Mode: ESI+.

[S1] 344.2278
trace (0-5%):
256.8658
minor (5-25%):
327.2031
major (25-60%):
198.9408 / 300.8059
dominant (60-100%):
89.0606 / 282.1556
Main product ions: 282.1556 C11H24NO7+, 89.0606 C4H9O2+. Best ion formula, uncertain: C14H34NO8+. Estimated probability 0.71. Retention time: 131 s.

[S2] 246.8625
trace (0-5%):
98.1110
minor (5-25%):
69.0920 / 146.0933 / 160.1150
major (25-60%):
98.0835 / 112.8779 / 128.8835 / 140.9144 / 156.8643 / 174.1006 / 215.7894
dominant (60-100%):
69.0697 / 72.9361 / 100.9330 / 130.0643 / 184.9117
Reads as inorganic or metal-containing ion. A better scan would help confirm this. Estimated probability 0.73. Retention time: 123 s.

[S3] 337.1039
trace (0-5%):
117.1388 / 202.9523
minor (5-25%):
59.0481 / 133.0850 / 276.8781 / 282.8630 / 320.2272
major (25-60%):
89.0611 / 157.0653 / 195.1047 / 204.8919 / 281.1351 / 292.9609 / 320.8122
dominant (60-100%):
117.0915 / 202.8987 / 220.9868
Fragments with one fitting formula: 117.0915 C6H13O2+, 59.0481 C3H7O+. No confident formula. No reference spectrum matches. Retention time: 65 s.

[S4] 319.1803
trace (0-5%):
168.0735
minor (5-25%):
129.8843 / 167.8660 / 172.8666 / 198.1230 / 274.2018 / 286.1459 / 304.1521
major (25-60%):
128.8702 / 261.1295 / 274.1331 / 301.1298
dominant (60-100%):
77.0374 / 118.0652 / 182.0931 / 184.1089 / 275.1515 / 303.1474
Best ion formula, uncertain: C21H23N2O+. A better scan would help confirm this. Much of the strong signal is not assigned to this ion. Retention time: 133 s.

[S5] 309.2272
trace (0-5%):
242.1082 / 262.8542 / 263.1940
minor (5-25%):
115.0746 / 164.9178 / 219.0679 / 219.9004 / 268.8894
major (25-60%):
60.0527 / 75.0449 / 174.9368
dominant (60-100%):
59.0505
Fragment formulas: 115.0746 C6H11O2+, 75.0449 C3H7O2+. Best ion formula, uncertain: C15H33O6+. Retention time: 86 s.

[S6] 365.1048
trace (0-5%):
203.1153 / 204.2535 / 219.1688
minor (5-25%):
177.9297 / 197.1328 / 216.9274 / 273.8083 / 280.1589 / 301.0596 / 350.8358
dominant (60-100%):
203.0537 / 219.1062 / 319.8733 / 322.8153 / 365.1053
Mass differences fit C6H10O5 to 203.0537. Best ion formula, uncertain: C12H22NaO11+. Retention time: 127 s.

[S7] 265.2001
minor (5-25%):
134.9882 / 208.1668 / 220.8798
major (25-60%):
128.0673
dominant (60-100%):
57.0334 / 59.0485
Fragments with one fitting formula: 59.0485 C3H7O+, 57.0334 C3H5O+. No confident formula. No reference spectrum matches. Retention time: 98 s.

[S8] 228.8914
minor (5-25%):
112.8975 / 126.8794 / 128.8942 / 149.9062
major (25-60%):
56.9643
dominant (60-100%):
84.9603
Reads as inorganic or metal-containing ion. Estimated probability 0.80. Retention time: 63 s.

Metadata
Instrument: 6545 Q-TOF LC/MS
Sample: run type: blank
Dataset: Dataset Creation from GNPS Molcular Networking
Keywords: fungi, peptaibols, peptaibiotics, tolypocladamide
